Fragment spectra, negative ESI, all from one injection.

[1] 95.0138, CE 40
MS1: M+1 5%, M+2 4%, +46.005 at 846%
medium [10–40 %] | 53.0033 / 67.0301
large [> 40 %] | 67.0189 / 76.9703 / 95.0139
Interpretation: Likely formula C5H4O2 ([M-H]-, ion C5H3O2-). (p = 0.86). Observed at 3.7 min.
Fragment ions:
- 53.0033 C3HO- loss of C2H2O
- 67.0189 C4H3O- loss of CO
- 95.0139 C5H3O2- (precursor)
Candidates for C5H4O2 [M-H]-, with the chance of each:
- 0.12 5-hydroxypent-2-en-4-ynal, O=CC=CC#CO
- 0.09 Furfural, O=Cc1ccco1
- 0.04 3-methylidenecyclopropene-1-carboxylic acid, C=C1C=C1C(=O)O
- 0.04 3-hydroxy-4-methylidenecyclobut-2-en-1-one, C=C1C(=O)C=C1O
- 0.71 other

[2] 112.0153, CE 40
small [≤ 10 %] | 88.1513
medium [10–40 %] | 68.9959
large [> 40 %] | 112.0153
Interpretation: Composition C3H2N3O2-; not identified further. A better scan would help confirm this. The spectrum may be mixed. Observed at 3.8 min.

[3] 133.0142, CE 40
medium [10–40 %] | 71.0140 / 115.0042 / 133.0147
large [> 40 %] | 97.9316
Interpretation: Composition C4H5O5-; not identified further. The spectrum may be mixed. Observed at 3.9 min.

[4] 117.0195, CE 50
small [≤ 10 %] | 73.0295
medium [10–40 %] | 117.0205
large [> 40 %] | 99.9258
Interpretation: Composition C4H5O4-; not identified further. The spectrum may be mixed. Observed at 3.8 min.

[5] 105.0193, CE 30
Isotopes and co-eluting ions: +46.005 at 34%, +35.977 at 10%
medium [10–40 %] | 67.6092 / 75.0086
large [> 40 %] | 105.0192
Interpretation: Composition C3H5O4-; not identified further. A better scan would help confirm this. (p = 0.98). Observed at 3.8 min.
Fragment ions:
- 75.0086 C2H3O3- loss of CH2O
- 105.0192 C3H5O4- (precursor)

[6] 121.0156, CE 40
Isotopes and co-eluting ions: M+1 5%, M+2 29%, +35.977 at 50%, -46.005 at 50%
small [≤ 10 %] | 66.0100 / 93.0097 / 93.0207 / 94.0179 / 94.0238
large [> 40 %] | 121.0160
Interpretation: Ion formula probably C4HN4O-. Observed at 3.9 min.

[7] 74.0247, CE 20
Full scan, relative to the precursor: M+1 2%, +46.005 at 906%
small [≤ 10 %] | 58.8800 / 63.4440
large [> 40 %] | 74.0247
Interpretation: Composition C2H4NO2-; not identified further. May be an in-source fragment. Observed at 3.8 min.

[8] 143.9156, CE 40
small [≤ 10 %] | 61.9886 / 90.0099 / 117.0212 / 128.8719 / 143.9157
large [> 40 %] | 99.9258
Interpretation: Likely inorganic or metal-containing ion. (p = 0.65) The spectrum may be mixed. Observed at 3.9 min.

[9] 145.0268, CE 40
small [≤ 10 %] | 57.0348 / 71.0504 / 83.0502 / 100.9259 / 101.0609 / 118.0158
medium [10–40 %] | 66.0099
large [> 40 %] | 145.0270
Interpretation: Ion formula probably C5HN6-. The call may need more than this one scan. The spectrum may be mixed. Observed at 3.9 min.

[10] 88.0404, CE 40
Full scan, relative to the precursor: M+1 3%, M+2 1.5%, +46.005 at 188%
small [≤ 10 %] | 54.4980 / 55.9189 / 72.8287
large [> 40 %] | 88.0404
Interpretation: Composition C3H6NO2-; not identified further. A better scan would help confirm this. Observed at 3.8 min.

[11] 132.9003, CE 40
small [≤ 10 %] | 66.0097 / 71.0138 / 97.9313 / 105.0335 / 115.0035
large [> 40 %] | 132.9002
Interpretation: Likely inorganic or metal-containing ion. A better scan would help confirm this. (p = 0.72). Observed at 3.9 min.

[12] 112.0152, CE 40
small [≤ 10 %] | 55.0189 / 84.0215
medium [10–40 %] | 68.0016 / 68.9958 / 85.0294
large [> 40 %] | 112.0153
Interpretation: Likely formula C3H3N3O2 ([M-H]-, ion C3H2N3O2-). The spectrum may be mixed. Observed at 3.7 min.

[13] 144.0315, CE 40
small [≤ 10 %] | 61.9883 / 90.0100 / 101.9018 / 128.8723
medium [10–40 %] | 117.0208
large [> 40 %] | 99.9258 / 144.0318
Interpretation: Ion formula probably C6H2N5-. Much of the strong signal is not assigned to this ion. The spectrum may be mixed. Observed at 3.9 min.

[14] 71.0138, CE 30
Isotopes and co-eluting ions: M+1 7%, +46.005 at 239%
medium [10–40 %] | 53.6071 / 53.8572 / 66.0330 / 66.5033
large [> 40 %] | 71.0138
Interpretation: Composition C3H3O2-; not identified further. May be an in-source fragment. Observed at 3.9 min.

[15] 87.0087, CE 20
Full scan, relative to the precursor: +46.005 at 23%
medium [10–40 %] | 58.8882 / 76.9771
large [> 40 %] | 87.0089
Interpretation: Ion formula probably C3H3O3-. Another ion of the same compound would help confirm this. Observed at 3.9 min.

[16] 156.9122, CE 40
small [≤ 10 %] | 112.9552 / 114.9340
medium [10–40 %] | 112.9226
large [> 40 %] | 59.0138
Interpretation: Unknown. The spectrum may be mixed. Observed at 3.8 min.

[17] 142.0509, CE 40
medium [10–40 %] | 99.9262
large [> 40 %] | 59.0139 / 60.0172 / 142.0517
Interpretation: Likely formula C6H9NO3 ([M-H]-, ion C6H8NO3-). The spectrum may be mixed. Observed at 3.7 min.

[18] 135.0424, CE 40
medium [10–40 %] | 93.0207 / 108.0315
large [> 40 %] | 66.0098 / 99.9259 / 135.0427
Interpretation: Likely formula C4H4N6 ([M-H]-, ion C4H3N6-). The spectrum may be mixed. Observed at 3.9 min.

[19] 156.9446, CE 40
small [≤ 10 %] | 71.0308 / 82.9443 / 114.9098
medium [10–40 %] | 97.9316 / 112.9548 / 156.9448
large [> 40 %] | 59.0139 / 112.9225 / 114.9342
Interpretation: Probably not a sample metabolite as such: nickel adduct ion, NiC5H2NNa-. (p = 0.86) The spectrum may be mixed. Observed at 3.9 min.

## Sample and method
Acquired on: Thermo Orbitrap Exploris 120
Sample metadata: run type: pooled QC; chromatography: HILIC; Atlantis Premier BEH Z-HILIC Column (2.1 × 100 mm, 1.7 μm); material: Colon
Study: Metabolic Flux Analysis of Glycolysis and the Pentose Phosphate Pathway Using U-¹³C-Glucose Stable Isotope Tracing in WT type and TIGAR-knockout HIEC-6 cells
